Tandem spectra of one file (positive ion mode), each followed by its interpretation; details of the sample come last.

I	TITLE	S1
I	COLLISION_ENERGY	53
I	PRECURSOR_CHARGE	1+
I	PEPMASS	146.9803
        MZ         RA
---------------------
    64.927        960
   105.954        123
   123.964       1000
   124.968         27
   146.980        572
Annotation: Likely inorganic or metal-containing ion. Confidence 0.80. Eluted at 471 s.

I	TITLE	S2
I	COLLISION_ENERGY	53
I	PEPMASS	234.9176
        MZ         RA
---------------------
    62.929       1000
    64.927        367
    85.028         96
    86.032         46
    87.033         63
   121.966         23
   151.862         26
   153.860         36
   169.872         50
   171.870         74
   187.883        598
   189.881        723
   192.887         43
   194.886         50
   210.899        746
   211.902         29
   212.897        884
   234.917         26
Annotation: Likely inorganic or metal-containing ion. Confidence 0.80. The spectrum may be mixed. Eluted at 472 s.

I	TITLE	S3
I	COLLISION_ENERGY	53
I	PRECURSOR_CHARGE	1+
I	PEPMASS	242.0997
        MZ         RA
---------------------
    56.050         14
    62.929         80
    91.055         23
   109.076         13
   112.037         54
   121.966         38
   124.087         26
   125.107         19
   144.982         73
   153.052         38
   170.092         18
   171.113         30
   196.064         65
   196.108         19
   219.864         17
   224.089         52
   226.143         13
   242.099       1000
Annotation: The ion is C9H17NNaO5+. Another ion of the same compound would help confirm this. Eluted at 472 s.

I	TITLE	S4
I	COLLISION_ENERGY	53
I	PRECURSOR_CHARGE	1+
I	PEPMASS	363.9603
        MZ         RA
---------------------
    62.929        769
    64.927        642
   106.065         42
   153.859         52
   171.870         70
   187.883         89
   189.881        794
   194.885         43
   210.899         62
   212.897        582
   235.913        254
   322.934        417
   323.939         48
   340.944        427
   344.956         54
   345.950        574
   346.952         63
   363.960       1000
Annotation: Likely inorganic or metal-containing ion. Confidence 0.80. Eluted at 473 s.

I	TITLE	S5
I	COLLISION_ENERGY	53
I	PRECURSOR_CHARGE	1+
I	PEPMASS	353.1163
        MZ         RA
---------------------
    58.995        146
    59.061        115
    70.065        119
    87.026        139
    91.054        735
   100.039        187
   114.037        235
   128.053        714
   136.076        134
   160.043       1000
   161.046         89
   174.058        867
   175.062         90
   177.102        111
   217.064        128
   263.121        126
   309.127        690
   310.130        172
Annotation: [M+H]+ of C16H20N2O5S; best candidate, uncertain: Benzylpenicilloic acid, CC1(C)SC(C(NC(=O)Cc2ccccc2)C(=O)O)NC1C(=O)O. Confidence 0.69. Eluted at 473 s.
Possible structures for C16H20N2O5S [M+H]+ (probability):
  Benzylpenicilloic acid, CC1(C)SC(C(NC(=O)Cc2ccccc2)C(=O)O)NC1C(=O)O (0.69)
  CC1(C)C(C(=O)O)N2C(=O)C(NC(=O)Cc3ccccc3)C2[SH]1O (0.07)
  not listed (0.24)
Assigned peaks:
  58.995 C2H3S+
  59.061 C2H7N2+
  70.065 C4H8N+
  87.026 C4H7S+
  91.054 C7H7+
  100.039 C4H6NO2+
  114.037 C5H8NS+
  128.053 C6H10NS+
  136.076 C8H10NO+
  160.043 C6H10NO2S+
  174.058 C7H12NO2S+
  177.102 C10H13N2O+
  217.064 C8H13N2O3S+
  263.121 C14H19N2OS+ (C2H2O4 lost)
  309.127 C15H21N2O3S+ (CO2 lost)

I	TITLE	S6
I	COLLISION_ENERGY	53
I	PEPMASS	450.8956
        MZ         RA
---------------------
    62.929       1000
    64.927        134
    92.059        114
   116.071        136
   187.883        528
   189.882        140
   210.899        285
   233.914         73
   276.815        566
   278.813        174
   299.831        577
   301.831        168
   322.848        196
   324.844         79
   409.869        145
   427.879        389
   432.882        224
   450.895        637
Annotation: Likely inorganic or metal-containing ion. Confidence 0.80. Eluted at 474 s.

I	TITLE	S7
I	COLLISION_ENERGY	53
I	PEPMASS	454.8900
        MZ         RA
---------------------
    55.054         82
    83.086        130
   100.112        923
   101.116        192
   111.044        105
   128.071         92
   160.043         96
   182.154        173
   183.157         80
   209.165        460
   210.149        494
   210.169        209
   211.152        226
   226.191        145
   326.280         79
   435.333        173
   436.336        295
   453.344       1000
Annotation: Fragments with one fitting formula: 128.071 C6H10NO2+, 111.044 C6H7O2+, 100.112 C6H14N+, 83.086 C6H11+, 55.054 C4H7+. The spectrum may be mixed. Eluted at 474 s.

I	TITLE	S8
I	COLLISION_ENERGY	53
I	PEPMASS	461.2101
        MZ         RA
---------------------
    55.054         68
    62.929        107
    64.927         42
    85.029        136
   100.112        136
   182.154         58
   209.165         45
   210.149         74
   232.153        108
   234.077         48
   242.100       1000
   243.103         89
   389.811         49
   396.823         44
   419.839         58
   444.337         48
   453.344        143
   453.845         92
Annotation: Fragments with one fitting formula: 100.112 C6H14N+, 85.029 C4H5O2+, 55.054 C4H7+. Eluted at 474 s.

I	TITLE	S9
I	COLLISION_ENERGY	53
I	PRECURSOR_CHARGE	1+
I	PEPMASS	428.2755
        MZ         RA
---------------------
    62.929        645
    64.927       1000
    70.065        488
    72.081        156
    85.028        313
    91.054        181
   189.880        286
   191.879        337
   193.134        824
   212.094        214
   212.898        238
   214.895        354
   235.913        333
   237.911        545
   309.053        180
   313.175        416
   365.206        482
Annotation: Fragments with one fitting formula: 91.054 C7H7+, 85.028 C4H5O2+, 72.081 C4H10N+, 70.065 C4H8N+. Eluted at 474 s.

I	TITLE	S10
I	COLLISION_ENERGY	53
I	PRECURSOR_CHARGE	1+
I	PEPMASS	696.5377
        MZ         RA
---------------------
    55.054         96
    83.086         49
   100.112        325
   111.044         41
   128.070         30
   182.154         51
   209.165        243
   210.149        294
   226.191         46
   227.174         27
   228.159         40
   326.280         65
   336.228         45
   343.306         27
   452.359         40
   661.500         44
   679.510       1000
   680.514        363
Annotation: Tentatively O=C1CCCCC(=O)NCCCCCCNC(=O)CCCCC(=O)NCCCCCCNC(=O)CCCCC(=O)NCCCCCCN1 or a related isomer (C36H66N6O6, [M+NH4]+). Confidence 0.51. Eluted at 475 s.
Possible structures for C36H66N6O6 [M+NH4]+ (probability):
  O=C1CCCCC(=O)NCCCCCCNC(=O)CCCCC(=O)NCCCCCCNC(=O)CCCCC(=O)NCCCCCCN1 (0.36)
  not listed (0.64)
Assigned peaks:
  55.054 C4H7+
  83.086 C6H11+
  100.112 C6H14N+
  111.044 C6H7O2+
  182.154 C11H20NO+
  209.165 C12H21N2O+
  210.149 C12H20NO2+
  226.191 C12H24N3O+
  228.159 C12H22NO3+
  326.280 C18H36N3O2+
  336.228 C18H30N3O3+
  661.500 C36H65N6O5+ (H2O + NH3 lost)
  679.510 C36H67N6O6+ (NH3 lost)

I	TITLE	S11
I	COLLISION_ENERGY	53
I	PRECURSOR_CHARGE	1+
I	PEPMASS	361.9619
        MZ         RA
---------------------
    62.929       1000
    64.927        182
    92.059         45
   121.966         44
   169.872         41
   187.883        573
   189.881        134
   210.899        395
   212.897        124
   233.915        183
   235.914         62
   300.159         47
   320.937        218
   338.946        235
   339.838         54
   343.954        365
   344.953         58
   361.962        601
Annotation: Likely inorganic or metal-containing ion. Confidence 0.80. Eluted at 477 s.

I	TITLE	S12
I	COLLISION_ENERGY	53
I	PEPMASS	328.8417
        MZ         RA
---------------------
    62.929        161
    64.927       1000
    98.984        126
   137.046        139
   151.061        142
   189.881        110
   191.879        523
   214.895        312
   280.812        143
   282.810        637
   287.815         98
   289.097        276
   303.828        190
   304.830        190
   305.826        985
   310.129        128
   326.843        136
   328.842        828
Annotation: Likely inorganic or metal-containing ion. Confidence 0.80. Eluted at 477 s.

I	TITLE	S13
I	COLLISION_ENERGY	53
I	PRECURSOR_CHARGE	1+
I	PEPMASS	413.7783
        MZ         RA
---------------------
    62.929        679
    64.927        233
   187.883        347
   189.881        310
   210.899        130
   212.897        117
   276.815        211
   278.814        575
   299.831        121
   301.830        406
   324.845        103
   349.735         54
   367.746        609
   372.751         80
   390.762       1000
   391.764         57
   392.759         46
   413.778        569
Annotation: Likely inorganic or metal-containing ion. Confidence 0.80. Eluted at 478 s.

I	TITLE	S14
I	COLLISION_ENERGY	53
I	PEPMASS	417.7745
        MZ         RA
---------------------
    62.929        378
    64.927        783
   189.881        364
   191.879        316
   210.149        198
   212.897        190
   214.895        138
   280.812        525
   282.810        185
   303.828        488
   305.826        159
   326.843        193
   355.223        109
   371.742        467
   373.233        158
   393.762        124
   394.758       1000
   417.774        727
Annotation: Likely inorganic or metal-containing ion. Confidence 0.80. Eluted at 478 s.

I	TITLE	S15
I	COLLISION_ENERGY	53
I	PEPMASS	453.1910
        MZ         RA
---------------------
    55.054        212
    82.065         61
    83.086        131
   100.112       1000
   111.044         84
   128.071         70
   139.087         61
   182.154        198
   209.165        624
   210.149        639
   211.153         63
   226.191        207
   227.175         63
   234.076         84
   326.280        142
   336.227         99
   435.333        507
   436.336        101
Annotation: Fragments with one fitting formula: 139.087 C7H11N2O+, 128.071 C6H10NO2+, 111.044 C6H7O2+, 100.112 C6H14N+, 83.086 C6H11+, 82.065 C5H8N+, 55.054 C4H7+. Formula candidates: C19H29N6O5S+ 0.11. The spectrum may be mixed. Eluted at 478 s.

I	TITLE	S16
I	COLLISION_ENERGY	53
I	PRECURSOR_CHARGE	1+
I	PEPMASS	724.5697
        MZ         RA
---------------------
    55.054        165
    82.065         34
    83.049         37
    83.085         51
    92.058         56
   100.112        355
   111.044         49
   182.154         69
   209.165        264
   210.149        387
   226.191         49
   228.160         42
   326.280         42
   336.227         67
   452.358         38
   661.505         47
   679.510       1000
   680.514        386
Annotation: Fragments with one fitting formula: 100.112 C6H14N+, 83.085 C6H11+, 55.054 C4H7+. Eluted at 478 s.

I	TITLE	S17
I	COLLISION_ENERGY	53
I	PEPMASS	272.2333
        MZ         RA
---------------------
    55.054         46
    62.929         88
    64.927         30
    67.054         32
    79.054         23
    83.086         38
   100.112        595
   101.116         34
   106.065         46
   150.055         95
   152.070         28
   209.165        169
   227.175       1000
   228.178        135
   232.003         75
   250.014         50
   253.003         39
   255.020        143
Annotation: Neutral losses: C2H7N to 227.175. Fragments with one fitting formula: 100.112 C6H14N+. Formula candidates: C14H30N3O2+ 0.23. Eluted at 480 s.

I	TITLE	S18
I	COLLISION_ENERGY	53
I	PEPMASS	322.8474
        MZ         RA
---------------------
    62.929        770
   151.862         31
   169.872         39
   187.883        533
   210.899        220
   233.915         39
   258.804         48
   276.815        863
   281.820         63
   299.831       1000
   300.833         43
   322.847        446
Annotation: Likely inorganic or metal-containing ion. Confidence 0.80. Eluted at 481 s.

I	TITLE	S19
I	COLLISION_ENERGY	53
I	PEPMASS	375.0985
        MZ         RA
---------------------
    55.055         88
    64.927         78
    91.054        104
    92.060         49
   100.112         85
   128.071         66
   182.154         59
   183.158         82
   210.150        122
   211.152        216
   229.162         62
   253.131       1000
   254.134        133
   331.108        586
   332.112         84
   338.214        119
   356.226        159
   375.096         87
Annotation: [M+Na]+ of C16H20N2O5S; best candidate, uncertain: Benzylpenicilloic acid, CC1(C)SC(C(NC(=O)Cc2ccccc2)C(=O)O)NC1C(=O)O. Likely class: Carboxylic acids and derivatives. Another ion of the same compound would help confirm this. Confidence 0.65. Eluted at 481 s.
Assigned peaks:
  55.055 C4H7+
  91.054 C7H7+
  100.112 C6H14N+
  128.071 C6H10NO2+
  253.131 C14H18N2NaO+
  331.108 C15H20N2NaO3S+ (CO2 lost)
  375.096 precursor

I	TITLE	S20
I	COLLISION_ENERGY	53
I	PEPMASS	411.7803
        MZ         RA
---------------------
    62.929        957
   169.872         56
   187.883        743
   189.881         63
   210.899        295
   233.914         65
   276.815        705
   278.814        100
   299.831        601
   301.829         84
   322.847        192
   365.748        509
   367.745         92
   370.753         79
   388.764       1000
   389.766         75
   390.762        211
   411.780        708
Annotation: Likely inorganic or metal-containing ion. Confidence 0.80. Eluted at 482 s.

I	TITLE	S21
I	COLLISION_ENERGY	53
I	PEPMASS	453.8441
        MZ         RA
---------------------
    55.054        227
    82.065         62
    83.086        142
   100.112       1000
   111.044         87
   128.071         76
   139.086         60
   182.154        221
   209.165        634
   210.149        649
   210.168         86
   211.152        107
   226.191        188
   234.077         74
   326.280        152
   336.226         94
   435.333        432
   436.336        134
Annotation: Fragments with one fitting formula: 139.086 C7H11N2O+, 128.071 C6H10NO2+, 111.044 C6H7O2+, 100.112 C6H14N+, 83.086 C6H11+, 82.065 C5H8N+, 55.054 C4H7+. The spectrum may be mixed. Eluted at 482 s.

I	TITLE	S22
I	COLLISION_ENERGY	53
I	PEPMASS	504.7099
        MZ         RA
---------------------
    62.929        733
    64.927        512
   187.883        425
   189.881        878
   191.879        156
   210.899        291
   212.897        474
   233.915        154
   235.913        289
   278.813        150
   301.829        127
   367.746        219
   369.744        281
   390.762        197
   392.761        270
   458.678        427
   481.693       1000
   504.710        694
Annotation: Likely inorganic or metal-containing ion. Confidence 0.80. Eluted at 483 s.

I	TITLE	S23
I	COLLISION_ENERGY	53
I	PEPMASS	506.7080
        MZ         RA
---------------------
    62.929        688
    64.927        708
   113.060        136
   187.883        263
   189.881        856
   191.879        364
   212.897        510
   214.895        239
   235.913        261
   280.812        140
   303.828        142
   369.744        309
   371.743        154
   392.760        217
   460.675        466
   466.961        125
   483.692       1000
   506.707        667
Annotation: Likely inorganic or metal-containing ion. Confidence 0.80. Eluted at 483 s.

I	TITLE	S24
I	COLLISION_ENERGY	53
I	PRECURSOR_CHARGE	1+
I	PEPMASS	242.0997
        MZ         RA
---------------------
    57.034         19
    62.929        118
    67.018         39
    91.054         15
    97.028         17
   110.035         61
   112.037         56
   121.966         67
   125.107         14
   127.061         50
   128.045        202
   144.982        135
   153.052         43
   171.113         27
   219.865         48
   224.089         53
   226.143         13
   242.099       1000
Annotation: The ion is C9H17NNaO5+. Another ion of the same compound would help confirm this. Eluted at 484 s.

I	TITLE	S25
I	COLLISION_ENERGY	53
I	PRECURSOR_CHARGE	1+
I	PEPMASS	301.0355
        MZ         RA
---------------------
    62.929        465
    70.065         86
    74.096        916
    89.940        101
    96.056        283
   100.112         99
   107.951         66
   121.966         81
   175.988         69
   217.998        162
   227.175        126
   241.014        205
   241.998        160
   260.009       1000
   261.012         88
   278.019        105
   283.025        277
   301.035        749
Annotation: Likely metal adduct ion. Confidence 0.62. Eluted at 485 s.

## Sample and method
MS platform: Thermo Q Exactive Orbitrap
Study design: Ovarian cancer cell lines OVCAR-5 and CaOV3 and their carboplatin-resistant derivatives were compared by untargeted metabolomics to find features of chemoresistance. Media-only controls, extraction blanks and pooled QCs were also run.
Method: MS/MS positive mode
Run type: pooled QC
Sample: material: Cultured cells; chromatography: HILIC; SeQuant ZIC-pHILIC (150 x 4.2 mm, 5 um)
Project: Chemoresistant Cancer Cell Lines are Characterized by Migratory, Amino Acid Metabolism, Protein Catabolism and IFN1 Signalling Perturbations
Accession: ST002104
